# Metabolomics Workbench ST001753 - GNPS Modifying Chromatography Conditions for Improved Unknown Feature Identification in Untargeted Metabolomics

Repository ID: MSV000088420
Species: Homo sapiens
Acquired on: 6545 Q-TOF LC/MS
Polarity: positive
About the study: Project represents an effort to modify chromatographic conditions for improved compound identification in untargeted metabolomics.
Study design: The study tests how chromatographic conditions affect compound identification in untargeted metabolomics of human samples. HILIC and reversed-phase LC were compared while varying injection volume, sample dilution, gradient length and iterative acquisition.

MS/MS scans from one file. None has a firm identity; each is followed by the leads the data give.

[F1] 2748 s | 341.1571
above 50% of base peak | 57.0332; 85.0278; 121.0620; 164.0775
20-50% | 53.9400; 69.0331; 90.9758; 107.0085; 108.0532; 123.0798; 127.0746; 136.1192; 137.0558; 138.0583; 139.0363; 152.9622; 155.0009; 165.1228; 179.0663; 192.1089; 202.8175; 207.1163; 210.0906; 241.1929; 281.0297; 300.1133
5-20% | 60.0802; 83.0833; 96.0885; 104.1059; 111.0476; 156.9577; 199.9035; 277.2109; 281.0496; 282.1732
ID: Fragments with one fitting formula: 104.1059 C5H14NO+, 60.0802 C3H10N+, 57.0332 C3H5O+. Often a marker: 104.1059 (choline); isomers are possible.

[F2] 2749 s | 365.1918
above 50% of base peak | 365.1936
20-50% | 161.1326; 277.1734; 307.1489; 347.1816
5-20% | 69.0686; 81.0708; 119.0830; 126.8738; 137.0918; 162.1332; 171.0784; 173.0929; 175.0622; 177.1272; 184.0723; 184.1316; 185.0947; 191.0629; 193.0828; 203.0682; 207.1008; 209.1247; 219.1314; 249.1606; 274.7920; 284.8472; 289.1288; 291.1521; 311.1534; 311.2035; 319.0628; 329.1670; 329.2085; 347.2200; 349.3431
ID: Neutral losses: H2O to 347.1816. Fragments with one fitting formula: 161.1326 C12H17+, 81.0708 C6H9+, 69.0686 C5H9+.

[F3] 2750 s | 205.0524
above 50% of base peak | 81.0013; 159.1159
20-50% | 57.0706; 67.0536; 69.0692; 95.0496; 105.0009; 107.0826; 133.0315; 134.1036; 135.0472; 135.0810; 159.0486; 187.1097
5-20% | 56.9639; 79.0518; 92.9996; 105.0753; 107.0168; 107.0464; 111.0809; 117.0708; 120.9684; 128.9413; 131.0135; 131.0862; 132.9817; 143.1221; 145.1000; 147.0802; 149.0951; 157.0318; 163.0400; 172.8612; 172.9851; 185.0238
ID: Fragments with one fitting formula: 95.0496 C6H7O+, 69.0692 C5H9+, 57.0706 C4H9+.

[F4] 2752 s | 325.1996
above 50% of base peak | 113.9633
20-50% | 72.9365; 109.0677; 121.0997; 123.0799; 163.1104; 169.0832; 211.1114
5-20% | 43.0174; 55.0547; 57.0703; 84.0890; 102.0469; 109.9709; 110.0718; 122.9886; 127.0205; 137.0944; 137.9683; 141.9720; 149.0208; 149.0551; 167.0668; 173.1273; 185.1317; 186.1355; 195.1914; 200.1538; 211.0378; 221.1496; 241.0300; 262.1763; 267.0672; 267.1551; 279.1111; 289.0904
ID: Fragments with one fitting formula: 57.0703 C4H9+, 55.0547 C4H7+, 43.0174 C2H3O+.

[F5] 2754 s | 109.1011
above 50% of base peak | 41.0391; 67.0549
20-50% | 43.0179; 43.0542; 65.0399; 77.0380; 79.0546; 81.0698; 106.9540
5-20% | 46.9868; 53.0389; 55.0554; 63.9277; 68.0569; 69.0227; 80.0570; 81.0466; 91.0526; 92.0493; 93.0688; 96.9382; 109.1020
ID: Neutral losses: C2H4 to 81.0698, C3H6 to 67.0549, C4H8 to 53.0389, C5H8 to 41.0391. The ion is C8H13+. This scan alone may not settle the call. Estimated probability 0.94.

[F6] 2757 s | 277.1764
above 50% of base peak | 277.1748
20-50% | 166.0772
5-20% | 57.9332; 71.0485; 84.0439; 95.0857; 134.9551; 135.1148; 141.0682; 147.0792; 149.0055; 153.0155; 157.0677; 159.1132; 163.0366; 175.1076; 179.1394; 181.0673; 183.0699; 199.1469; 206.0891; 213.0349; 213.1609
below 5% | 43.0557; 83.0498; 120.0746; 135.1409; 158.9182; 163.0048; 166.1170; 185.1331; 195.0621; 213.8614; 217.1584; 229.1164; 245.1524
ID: Neutral losses: CH2O2 + H2O to 213.1609. Fragments with one fitting formula: 95.0857 C7H11+, 84.0439 C4H6NO+, 83.0498 C5H7O+. Often a marker: 84.0439 (glutamate or glutamine fragment); isomers are possible.

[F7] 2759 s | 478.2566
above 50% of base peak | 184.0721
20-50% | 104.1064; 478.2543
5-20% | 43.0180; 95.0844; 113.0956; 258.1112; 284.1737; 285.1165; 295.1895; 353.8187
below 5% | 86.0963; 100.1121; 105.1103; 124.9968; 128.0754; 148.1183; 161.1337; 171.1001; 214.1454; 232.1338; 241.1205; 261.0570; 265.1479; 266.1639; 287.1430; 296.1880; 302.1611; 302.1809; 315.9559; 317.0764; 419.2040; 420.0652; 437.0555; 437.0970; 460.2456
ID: Fragments with one fitting formula: 104.1064 C5H14NO+, 43.0180 C2H3O+. Often a marker: 104.1064 (choline); isomers are possible.

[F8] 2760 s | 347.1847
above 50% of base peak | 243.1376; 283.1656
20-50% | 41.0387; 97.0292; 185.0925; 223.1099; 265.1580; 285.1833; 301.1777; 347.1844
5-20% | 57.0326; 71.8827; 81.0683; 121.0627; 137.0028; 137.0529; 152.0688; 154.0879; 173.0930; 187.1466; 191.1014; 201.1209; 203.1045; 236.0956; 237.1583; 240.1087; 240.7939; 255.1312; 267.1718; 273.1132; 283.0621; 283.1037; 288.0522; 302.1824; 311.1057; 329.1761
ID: Neutral losses: H2O to 329.1761, CH2O2 to 301.1777. Fragments: 265.1580 C19H21O+, 243.1376 C16H19O2+. Ion C20H27O5+, likely [M+H]+ of C20H26O5; structure open. Some main peaks are unassigned, so the spectrum may be mixed.
